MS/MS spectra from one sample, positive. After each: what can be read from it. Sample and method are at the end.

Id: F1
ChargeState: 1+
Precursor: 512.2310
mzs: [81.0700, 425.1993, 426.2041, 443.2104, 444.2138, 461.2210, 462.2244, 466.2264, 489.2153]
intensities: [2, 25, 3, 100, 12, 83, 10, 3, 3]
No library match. Candidate ion formulas, none certain: C25H38NO8S+, score 0.69. Top candidate: [M+H]+ of C25H37NO8S. If C25H38NO8S+: fragment formulas: 443.2104 C22H35O7S+, 425.1993 C22H33O6S+. Elutes at 305 s.

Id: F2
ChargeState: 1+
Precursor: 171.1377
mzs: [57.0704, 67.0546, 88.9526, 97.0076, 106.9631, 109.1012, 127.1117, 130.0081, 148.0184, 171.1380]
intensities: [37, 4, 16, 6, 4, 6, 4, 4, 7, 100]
label: ["C4H9+ (loss of C6H10O2)", "C5H7+ (loss of C5H12O2)", null, null, null, "C8H13+ (loss of C2H6O2)", "C8H15O+ (loss of C2H4O)", null, null, "precursor"]
[M+H-H2O]+ of C10H20O3; a weak lead is 2-hydroxyethyl octanoate, CCCCCCCC(=O)OCCO or something close to it. Elutes at 300 s.
Candidates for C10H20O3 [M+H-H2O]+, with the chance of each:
2-hydroxyethyl octanoate, CCCCCCCC(=O)OCCO, p=0.37
not listed, p=0.63

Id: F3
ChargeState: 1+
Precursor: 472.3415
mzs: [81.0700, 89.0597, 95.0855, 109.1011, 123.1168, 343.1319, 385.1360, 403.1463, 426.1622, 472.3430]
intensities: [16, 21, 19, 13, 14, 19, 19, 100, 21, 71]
label: ["C6H9+", null, "C7H11+", "C8H13+", "C9H15+", null, null, null, null, "precursor"]
Tentative composition C29H46NO4+. Elutes at 316 s.

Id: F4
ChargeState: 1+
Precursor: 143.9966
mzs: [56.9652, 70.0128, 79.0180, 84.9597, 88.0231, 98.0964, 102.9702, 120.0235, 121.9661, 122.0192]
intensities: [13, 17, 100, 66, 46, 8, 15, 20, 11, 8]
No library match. No formula scored well. By mass alone: 79.0180 C5H3O+. Elutes at 309 s.

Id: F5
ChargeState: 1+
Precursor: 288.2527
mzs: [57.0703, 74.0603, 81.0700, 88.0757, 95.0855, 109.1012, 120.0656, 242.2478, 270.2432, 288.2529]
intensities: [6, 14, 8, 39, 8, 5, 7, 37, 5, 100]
label: ["C4H9+", "C3H8NO+", "C6H9+", "C4H10NO+", "C7H11+ (loss of C9H23NO3)", "C8H13+ (loss of C8H21NO3)", "C4H10NO3+ (loss of C12H24)", "C15H32NO+ (loss of CH2O2)", "C16H32NO2+ (loss of H2O)", "precursor"]
Ion C16H34NO3+, likely [M+H]+ of C16H33NO3; structure open. Class: Carboxylic acids and derivatives. Elutes at 307 s.
Candidates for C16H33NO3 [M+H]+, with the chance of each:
2-[dodecyl(2-hydroxyethyl)amino]acetic acid, CCCCCCCCCCCCN(CCO)CC(=O)O, p=0.25
not listed, p=0.75

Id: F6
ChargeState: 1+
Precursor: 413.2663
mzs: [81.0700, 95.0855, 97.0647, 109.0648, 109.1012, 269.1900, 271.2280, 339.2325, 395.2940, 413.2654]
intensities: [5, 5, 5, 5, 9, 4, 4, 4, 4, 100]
label: ["C6H9+", "C7H11+", "C6H9O+", "C7H9O+", "C8H13+", "C19H25O+ (loss of C5H13NaO3)", "C16H31O3+ (loss of C8H7NaO)", "C23H31O2+ (loss of CH7NaO2)", null, "precursor"]
Ion C24H38NaO4+, likely [M+Na]+ of C24H38O4; structure open. This scan alone may not settle the call. Elutes at 314 s.
Candidates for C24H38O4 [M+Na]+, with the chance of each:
3a,7k-chenodeoxy-cholic-acid, CC(CCC(=O)O)C1CCC2C3C(=O)CC4CC(O)CCC4(C)C3CCC12C, p=0.09
CC(CCC(=O)O)C1CCC2C3CC(=O)C4CC(O)CCC4(C)C3CCC12C, p=0.09
3alpha,12beta-Dihydroxy-5beta-chol-9(11)-en-24-oic Acid, CC(CCC(=O)O)C1CCC2C3CCC4CC(O)CCC4(C)C3=CC(O)C12C, p=0.03
not listed, p=0.79

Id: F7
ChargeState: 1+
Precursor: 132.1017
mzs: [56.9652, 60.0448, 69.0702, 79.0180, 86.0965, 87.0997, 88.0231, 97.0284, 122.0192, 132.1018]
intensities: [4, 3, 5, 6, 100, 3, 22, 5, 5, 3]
label: [null, null, "C5H9+ (loss of CH5NO2)", null, "C5H12N+ (loss of CH2O2)", null, null, null, null, "precursor"]
[M+H]+ of C6H13NO2; a weak lead is Leucine, CC(C)CC(N)C(=O)O or something close to it. Class: Carboxylic acids and derivatives. Elutes at 297 s.
Candidates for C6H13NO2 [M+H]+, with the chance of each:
Leucine, CC(C)CC(N)C(=O)O, p=0.50
Isoleucine, CCC(C)C(N)C(=O)O, p=0.08
Norleucine, CCCCC(N)C(=O)O, p=0.03
not listed, p=0.39

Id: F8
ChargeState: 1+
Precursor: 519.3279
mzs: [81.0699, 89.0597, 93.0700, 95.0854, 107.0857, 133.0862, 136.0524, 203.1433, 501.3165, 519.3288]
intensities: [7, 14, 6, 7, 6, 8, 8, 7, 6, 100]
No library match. Candidate ion formulas, none certain: C28H48NaO7+, score 0.18. Mass differences fit H2O to 501.3165. By mass alone: 107.0857 C8H11+, 95.0854 C7H11+, 93.0700 C7H9+, 89.0597 C4H9O2+, 81.0699 C6H9+. Elutes at 318 s.

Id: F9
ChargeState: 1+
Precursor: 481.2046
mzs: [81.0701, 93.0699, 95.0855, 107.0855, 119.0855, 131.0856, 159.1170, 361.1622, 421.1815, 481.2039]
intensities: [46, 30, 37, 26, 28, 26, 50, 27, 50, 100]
label: ["C6H9+", "C7H9+", "C7H11+", "C8H11+", "C9H11+", "C10H11+", "C12H15+", "C18H26NaO6+ (loss of C4H8O4)", "C20H30NaO8+ (loss of C2H4O2)", "precursor"]
Ion C22H34NaO10+, likely [M+Na]+ of C22H34O10; structure open. This scan alone may not settle the call. Elutes at 309 s.

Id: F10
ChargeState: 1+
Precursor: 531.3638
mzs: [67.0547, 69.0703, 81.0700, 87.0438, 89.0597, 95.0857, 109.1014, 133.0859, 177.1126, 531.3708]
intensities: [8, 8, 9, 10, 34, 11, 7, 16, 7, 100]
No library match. Candidate ion formulas, none certain: C27H51N2O8+, score 0.39. By mass alone: 109.1014 C8H13+, 95.0857 C7H11+, 89.0597 C4H9O2+, 87.0438 C4H7O2+, 81.0700 C6H9+, 69.0703 C5H9+, 67.0547 C5H7+. Elutes at 301 s.

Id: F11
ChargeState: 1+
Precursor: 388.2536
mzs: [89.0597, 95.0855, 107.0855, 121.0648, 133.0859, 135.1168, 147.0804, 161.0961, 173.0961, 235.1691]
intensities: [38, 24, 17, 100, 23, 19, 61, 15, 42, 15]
label: ["C4H9O2+ (piece *CCOCCO)", "C7H11+", "C8H11+", "C8H9O+", null, "C10H15+", "C10H11O+", "C11H13O+", "C12H13O+", null]
[M+NH4]+ of C16H34O9, probably Octaethylene glycol, OCCOCCOCCOCCOCCOCCOCCOCCO. This scan alone may not settle the call. Elutes at 301 s.
Candidates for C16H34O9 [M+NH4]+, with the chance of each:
Octaethylene glycol, OCCOCCOCCOCCOCCOCCOCCOCCO, p=0.83
not listed, p=0.17

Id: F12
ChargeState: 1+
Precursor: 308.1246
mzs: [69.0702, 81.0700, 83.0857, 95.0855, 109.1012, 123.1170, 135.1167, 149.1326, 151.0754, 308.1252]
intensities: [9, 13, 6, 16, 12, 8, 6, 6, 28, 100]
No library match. Candidate ion formulas, none certain: C14H18N3O5+, score 0.18. By mass alone: 149.1326 C11H17+, 135.1167 C10H15+, 123.1170 C9H15+, 109.1012 C8H13+, 95.0855 C7H11+, 83.0857 C6H11+, 81.0700 C6H9+, 69.0702 C5H9+. Elutes at 318 s.

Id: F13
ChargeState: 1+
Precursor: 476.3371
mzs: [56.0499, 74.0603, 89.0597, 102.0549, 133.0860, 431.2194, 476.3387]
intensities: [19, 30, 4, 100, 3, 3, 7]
label: ["C3H6N+", "C3H8NO+", null, "C4H8NO2+", null, null, "precursor"]
Tentative composition C28H46NO5+. Class: Steroids and steroid derivatives. Elutes at 303 s.

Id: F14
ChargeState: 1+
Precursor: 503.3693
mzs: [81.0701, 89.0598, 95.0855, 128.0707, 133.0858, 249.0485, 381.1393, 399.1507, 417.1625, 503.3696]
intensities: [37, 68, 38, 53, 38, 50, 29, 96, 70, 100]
label: ["C6H9+", null, "C7H11+", null, null, null, null, null, null, "precursor"]
Tentative composition C29H52NaO5+. This ion alone may not settle the call. Elutes at 306 s.

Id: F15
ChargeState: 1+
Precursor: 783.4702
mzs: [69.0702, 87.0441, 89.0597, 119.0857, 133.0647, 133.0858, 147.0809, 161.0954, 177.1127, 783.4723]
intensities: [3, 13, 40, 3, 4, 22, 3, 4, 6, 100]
label: ["C5H9+", "C4H7O2+", "C4H9O2+", "C9H11+", "C9H9O+", null, "C10H11O+", "C11H13O+", "C8H17O4+", "precursor"]
Tentatively CCCCCCCC(=O)OCCOCCOCCOCCOCCOCCOCCOCCOCCOCCOCCOCCOCCOCCO (C36H72O16, [M+Na]+). Class: Fatty Acyls. This ion alone may not settle the call. Elutes at 318 s.

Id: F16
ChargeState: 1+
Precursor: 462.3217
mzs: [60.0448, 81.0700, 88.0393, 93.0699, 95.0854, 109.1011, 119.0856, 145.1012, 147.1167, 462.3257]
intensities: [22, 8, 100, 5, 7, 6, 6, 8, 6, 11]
label: ["C2H6NO+", "C6H9+", "C3H6NO2+", "C7H9+", "C7H11+", "C8H13+", "C9H11+", "C11H13+", "C11H15+", "precursor"]
Ion C27H44NO5+, likely [M+H]+ of C27H43NO5; structure open. This scan alone may not settle the call. Elutes at 300 s.
Candidates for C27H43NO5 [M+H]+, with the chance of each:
CC(=O)C1CCC2C3CCC4CC(CC(NC(C)C(=O)O)C(=O)O)CCC4(C)C3CCC12C, p=0.17
not listed, p=0.83

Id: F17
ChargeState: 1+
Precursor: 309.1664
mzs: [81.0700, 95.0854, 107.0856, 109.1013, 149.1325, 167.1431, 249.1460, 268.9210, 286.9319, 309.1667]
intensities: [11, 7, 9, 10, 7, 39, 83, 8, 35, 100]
label: ["C6H9+", "C7H11+", "C8H11+", "C8H13+", "C11H17+ (loss of C4H9NaO5)", "C11H19O+ (loss of C4H7NaO4)", "C13H22NaO3+ (loss of C2H4O2)", null, null, "precursor"]
Tentative composition C15H26NaO5+. Elutes at 297 s.

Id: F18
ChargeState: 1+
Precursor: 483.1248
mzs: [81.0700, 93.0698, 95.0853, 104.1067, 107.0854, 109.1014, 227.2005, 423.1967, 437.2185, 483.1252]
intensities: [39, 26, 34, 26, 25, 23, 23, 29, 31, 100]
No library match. No formula scored well. By mass alone: 109.1014 C8H13+, 107.0854 C8H11+, 104.1067 C5H14NO+, 95.0853 C7H11+, 93.0698 C7H9+, 81.0700 C6H9+. Elutes at 299 s.

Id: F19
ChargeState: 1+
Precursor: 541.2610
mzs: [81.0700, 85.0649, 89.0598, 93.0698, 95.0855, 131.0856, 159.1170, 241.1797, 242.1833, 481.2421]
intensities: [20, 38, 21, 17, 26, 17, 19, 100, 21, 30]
label: ["C6H9+", "C5H9O+", "C4H9O2+", "C7H9+", "C7H11+", "C10H11+", "C12H15+", "C14H25O3+", null, "C25H37O9+ (loss of C2H4O2)"]
Tentative composition C27H41O11+. This scan alone may not settle the call. Elutes at 299 s.

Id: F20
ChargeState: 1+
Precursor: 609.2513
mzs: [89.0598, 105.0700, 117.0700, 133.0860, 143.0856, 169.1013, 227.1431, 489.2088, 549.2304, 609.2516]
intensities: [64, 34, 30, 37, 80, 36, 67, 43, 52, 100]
label: ["C4H9O2+", "C8H9+", "C9H9+", null, "C11H11+", "C13H13+", "C16H19O+", "C24H34NaO9+ (loss of C4H8O4)", "C26H38NaO11+ (loss of C2H4O2)", "precursor"]
Ion C28H42NaO13+, likely [M+Na]+ of C28H42O13; structure open. Elutes at 298 s.

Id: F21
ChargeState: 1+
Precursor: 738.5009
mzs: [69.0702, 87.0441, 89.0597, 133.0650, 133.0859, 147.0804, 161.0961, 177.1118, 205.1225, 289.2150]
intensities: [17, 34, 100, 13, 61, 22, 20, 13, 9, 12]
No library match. Candidate ion formulas, none certain: C37H72NO13+, score 0.35. By mass alone: 89.0597 C4H9O2+, 87.0441 C4H7O2+, 69.0702 C5H9+. Elutes at 311 s.

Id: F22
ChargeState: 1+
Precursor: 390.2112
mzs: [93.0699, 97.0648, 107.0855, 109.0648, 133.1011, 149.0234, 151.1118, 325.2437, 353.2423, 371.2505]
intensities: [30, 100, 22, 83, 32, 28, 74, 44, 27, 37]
label: ["C7H9+", "C6H9O+", "C8H11+", "C7H9O+", null, "C8H5O3+", "C10H15O+", null, null, null]
Ion C18H32NO8+, likely [M+NH4]+ of C18H28O8; structure open. Class: Carboxylic acids and derivatives. This scan alone may not settle the call. Elutes at 305 s.

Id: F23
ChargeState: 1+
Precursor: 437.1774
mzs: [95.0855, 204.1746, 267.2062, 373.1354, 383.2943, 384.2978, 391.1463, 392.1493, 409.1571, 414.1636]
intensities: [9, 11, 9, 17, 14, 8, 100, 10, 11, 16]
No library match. No formula scored well. By mass alone: 95.0855 C7H11+. Elutes at 314 s.

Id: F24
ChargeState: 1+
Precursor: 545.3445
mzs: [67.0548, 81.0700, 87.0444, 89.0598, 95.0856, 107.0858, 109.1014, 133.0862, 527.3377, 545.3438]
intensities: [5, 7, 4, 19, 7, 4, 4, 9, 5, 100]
label: ["C5H7+", "C6H9+", "C4H7O2+", null, "C7H11+", "C8H11+", "C8H13+", null, null, "precursor"]
Ion C30H50NaO7+, likely [M+Na]+ of C30H50O7; structure open. This scan alone may not settle the call. Elutes at 298 s.

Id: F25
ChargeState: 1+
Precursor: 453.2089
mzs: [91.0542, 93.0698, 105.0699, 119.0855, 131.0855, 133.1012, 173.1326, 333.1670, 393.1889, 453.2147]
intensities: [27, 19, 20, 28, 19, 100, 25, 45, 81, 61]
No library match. No formula scored well. Mass differences fit C2H4O2 to 393.1889. By mass alone: 173.1326 C13H17+, 131.0855 C10H11+, 119.0855 C9H11+, 105.0699 C8H9+, 93.0698 C7H9+, 91.0542 C7H7+. Elutes at 297 s.

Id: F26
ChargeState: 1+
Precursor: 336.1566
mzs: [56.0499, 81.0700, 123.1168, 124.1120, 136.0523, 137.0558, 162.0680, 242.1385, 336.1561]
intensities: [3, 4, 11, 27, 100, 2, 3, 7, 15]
label: [null, null, "C9H15+", "C8H14N+", "C5H11ClNO+", null, null, "C12H20NO4+ (loss of C3H7ClO)", "precursor"]
Tentative composition C15H27ClNO5+. Elutes at 316 s.
Candidates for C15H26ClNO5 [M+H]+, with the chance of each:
CC1(C)CC(OC(=O)CCC(=O)O)CC(C)(C)N1OCCCl (in silico), p=0.15
not listed, p=0.85

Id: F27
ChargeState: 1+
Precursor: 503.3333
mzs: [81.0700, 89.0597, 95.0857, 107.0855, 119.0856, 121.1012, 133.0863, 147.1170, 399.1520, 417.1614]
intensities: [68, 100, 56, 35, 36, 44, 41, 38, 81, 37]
label: ["C6H9+", null, "C7H11+", "C8H11+", "C9H11+", null, null, "C11H15+", null, null]
Tentative composition C30H47O6+. This scan alone may not settle the call. Elutes at 309 s.

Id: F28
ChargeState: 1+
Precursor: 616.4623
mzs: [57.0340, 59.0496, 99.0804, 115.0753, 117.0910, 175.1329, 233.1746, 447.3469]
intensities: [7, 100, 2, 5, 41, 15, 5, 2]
label: ["C3H5O+", "C3H7O+", null, "C6H11O2+", "C6H13O2+", "C9H19O3+", "C12H25O4+", null]
[M+NH4]+ of C30H62O11, probably PPG (10), CC(O)COC(C)COC(C)COC(C)COC(C)COC(C)COC(C)COC(C)COC(C)COC(C)CO. Class: Organooxygen compounds. Elutes at 311 s.
Candidates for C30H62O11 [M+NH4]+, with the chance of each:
PPG (10), CC(O)COC(C)COC(C)COC(C)COC(C)COC(C)COC(C)COC(C)COC(C)COC(C)CO, p=0.81
CC(O)COC(C)COC(C)COC(C)COC(C)COCC(C)OCC(C)OCC(C)OCC(C)OCC(C)O, p=0.06
not listed, p=0.13

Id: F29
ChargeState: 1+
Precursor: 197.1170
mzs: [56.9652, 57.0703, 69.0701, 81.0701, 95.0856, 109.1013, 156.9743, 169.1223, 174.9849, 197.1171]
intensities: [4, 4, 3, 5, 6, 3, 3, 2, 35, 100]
Ion C11H17O3+, likely [M+H]+ of C11H16O3; structure open. Elutes at 299 s.

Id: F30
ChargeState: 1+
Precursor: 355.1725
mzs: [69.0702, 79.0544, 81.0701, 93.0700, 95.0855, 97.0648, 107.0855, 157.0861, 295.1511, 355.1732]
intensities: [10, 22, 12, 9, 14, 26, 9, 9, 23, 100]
label: ["C5H9+", "C6H7+", "C6H9+", "C7H9+", "C7H11+", "C6H9O+", "C8H11+", "C8H13O3+ (loss of C8H15NaO4)", "C14H24NaO5+ (loss of C2H4O2)", "precursor"]
Ion C16H28NaO7+, likely [M+Na]+ of C16H28O7; structure open. Elutes at 298 s.

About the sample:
Species: Homo sapiens
Instrument: Q Exactive
Study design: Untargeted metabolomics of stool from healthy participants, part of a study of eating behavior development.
Method: C18 RP-UHPLC, Q Exactive, positive mode
Material: stool
Clinical group: healthy
Extract: ethanol-water (9:1)
Dataset: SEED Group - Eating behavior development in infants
